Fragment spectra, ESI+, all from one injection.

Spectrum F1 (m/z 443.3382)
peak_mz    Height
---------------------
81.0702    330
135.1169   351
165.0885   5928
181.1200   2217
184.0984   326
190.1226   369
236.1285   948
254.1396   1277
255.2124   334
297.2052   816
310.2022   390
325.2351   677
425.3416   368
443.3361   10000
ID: No confident match or formula. Elutes at 580 s.

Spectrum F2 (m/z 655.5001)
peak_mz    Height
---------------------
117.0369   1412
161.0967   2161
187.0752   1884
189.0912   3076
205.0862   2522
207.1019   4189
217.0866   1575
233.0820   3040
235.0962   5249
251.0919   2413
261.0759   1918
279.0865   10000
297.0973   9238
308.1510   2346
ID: Not annotated. Elutes at 636 s.

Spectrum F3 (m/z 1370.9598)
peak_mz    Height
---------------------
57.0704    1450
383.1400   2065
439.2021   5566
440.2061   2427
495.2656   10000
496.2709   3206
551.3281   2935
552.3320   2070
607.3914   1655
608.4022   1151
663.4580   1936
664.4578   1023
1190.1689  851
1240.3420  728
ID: Unassigned. Elutes at 736 s.

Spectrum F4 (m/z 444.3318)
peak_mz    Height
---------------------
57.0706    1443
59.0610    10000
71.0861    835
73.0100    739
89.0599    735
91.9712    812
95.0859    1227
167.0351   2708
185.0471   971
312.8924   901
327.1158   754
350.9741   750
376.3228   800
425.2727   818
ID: No confident match or formula. Elutes at 617 s.

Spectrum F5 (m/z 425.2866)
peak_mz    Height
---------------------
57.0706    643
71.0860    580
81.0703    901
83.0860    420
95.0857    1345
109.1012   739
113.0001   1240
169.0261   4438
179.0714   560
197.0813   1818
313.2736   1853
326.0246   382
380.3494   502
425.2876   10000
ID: Unassigned. Elutes at 612 s.

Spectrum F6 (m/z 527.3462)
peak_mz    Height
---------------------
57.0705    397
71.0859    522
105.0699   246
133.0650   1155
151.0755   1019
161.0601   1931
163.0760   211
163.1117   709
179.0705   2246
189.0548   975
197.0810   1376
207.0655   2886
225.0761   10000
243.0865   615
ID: No annotation. Elutes at 620 s.

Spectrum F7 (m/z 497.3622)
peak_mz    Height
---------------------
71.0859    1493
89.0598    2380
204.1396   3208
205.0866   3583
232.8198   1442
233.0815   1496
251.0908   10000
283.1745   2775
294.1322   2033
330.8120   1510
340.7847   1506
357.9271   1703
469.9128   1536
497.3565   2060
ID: Unknown. Elutes at 600 s.

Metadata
Species: Mus musculus
Acquired on: Q Exactive
Preparation in this study: Microflow LC on a Q Exactive.
Study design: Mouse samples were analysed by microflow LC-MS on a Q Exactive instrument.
Method: microflow LC, Q Exactive
Title: 07192021 samples QE data
Tags: mouse
Repository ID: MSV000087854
